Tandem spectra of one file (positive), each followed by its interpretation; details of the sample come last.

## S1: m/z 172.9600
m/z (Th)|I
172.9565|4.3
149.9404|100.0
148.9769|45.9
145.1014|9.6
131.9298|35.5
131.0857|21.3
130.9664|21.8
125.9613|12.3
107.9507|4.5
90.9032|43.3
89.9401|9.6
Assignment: Reads as inorganic or metal-containing ion. Confidence 0.80. Retention 438 s.

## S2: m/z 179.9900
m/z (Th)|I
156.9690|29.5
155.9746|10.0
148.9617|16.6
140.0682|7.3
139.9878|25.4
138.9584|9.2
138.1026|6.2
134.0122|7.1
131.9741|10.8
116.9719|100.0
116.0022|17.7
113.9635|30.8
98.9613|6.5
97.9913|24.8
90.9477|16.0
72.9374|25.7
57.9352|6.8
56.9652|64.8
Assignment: Reads as inorganic or metal-containing ion. Confidence 0.80. Retention 443 s.

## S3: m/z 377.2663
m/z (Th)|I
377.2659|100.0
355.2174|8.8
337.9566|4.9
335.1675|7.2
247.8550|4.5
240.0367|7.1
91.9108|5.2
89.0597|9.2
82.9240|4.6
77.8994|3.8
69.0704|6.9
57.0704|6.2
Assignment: Ion formula C21H38NaO4+; adduct and structure open. This ion alone may not settle the call. Retention 439 s.

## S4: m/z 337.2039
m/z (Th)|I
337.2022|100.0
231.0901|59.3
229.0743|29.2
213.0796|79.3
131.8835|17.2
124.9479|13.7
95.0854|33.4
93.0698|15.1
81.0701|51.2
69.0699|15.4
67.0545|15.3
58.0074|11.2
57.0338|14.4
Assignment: Fragments with one fitting formula: 95.0854 C7H11+, 93.0698 C7H9+, 81.0701 C6H9+, 69.0699 C5H9+, 67.0545 C5H7+, 57.0338 C3H5O+. Retention 436 s.

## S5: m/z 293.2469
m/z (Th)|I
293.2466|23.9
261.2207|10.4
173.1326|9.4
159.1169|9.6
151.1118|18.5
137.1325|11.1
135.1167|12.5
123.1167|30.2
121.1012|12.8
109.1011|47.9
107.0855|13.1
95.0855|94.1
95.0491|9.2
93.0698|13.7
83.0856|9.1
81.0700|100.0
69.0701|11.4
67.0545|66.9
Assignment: Mass differences fit CH4O to 261.2207. Assigned ions: 109.1011 C8H13+, 95.0855 C7H11+, 81.0700 C6H9+, 67.0545 C5H7+. Tentatively the lipid FA 18:3 methyl ester (C19H32O2, [M+H]+). Confidence 0.84. Retention 436 s.

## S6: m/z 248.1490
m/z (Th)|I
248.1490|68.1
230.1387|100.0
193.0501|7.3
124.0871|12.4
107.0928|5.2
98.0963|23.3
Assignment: Mass differences fit H2O to 230.1387. Likely formula C11H21NO5 ([M+H]+, ion C11H22NO5+). A better scan would help confirm this. Confidence 0.75. Retention 438 s.

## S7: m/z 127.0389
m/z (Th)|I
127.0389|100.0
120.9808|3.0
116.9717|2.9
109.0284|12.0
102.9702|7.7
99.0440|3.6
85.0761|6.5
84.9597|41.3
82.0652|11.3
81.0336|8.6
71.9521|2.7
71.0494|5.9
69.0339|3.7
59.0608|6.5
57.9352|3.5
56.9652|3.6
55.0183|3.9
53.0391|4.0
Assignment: Mass differences fit H2O to 109.0284, CH2O2 to 81.0336. Ion formula C6H7O3+; adduct and structure open. Retention 445 s.

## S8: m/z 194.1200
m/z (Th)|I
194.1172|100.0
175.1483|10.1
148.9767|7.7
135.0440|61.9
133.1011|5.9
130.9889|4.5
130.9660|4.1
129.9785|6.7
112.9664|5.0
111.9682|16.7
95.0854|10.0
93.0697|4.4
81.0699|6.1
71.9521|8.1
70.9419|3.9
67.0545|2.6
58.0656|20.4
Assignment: Fragments: 135.0440 C8H7O2+, 95.0854 C7H11+, 81.0699 C6H9+, 58.0656 C3H8N+. Likely formula C11H15NO2 ([M+H]+, ion C11H16NO2+). Confidence 0.81. Retention 434 s.

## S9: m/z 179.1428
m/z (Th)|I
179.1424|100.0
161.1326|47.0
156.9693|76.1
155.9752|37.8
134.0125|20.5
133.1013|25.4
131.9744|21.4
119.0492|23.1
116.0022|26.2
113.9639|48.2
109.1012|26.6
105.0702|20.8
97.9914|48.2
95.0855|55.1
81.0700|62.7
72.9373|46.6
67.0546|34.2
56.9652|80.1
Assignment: Mass differences fit H2O to 161.1326, C2H6O to 133.1013. Assigned ions: 95.0855 C7H11+, 81.0700 C6H9+. Ion formula C12H19O+; adduct and structure open. Retention 439 s.

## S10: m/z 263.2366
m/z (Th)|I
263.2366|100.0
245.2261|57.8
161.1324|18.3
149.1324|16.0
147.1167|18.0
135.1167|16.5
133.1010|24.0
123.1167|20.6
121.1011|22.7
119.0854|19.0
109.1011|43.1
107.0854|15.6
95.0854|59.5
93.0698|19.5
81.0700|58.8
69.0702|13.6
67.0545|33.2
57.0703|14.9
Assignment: Mass differences fit H2O to 245.2261. Peaks explained: 245.2261 C18H29+, 95.0854 C7H11+, 81.0700 C6H9+. Ion formula C18H31O+; adduct and structure open. Class: Fatty Acyls. Confidence 1.00. Retention 435 s.

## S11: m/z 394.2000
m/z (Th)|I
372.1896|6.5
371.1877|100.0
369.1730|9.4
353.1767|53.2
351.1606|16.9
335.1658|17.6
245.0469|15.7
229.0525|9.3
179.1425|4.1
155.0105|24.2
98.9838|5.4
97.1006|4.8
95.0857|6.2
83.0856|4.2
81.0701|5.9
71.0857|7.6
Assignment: Fragments with one fitting formula: 95.0857 C7H11+, 81.0701 C6H9+, 71.0857 C5H11+. Retention 434 s.

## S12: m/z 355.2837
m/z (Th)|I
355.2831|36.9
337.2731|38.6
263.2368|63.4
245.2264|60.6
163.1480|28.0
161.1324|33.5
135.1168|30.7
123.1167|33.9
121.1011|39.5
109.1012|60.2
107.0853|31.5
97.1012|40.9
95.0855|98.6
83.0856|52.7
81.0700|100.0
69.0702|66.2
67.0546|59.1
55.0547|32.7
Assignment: Mass differences fit H2O to 337.2731. Likely formula C21H38O4 ([M+H]+, ion C21H39O4+). Confidence 0.97. Retention 440 s.

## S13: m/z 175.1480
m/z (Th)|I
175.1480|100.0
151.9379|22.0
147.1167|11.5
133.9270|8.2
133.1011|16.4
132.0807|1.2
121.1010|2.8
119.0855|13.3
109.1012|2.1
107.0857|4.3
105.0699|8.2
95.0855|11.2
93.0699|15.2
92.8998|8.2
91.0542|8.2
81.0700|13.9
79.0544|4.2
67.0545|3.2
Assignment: Mass differences fit C2H4 to 147.1167, C3H6 to 133.1011, C4H8 to 119.0855, C5H8 to 107.0857. Peaks explained: 133.1011 C10H13+, 93.0699 C7H9+, 81.0700 C6H9+. Ion formula C13H19+; adduct and structure open. Confidence 1.00. Retention 446 s.

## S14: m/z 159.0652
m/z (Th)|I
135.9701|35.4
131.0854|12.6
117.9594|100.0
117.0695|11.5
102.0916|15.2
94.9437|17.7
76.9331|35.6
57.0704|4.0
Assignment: Reads as inorganic or metal-containing ion. Confidence 0.80. Retention 437 s.

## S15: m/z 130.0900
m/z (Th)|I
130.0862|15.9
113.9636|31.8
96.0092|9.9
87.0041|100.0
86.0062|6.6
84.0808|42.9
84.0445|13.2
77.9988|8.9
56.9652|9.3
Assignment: Unassigned. Retention 441 s.

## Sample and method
Source given for the study: C57BL/6N
Instrument: Q Exactive
Preparation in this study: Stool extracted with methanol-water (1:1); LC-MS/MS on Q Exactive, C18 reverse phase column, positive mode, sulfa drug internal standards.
Sample: time: post stress; latitude and longitude as deposited: 42.06 N, 87.67 W; method: C18 reverse phase, positive mode, Q Exactive; material: control food; extract: methanol-water (1:1)
Study: ONR Primary - Stool
Keywords: sleep, GNPS, ONR, Stool, Metabolomics
MassIVE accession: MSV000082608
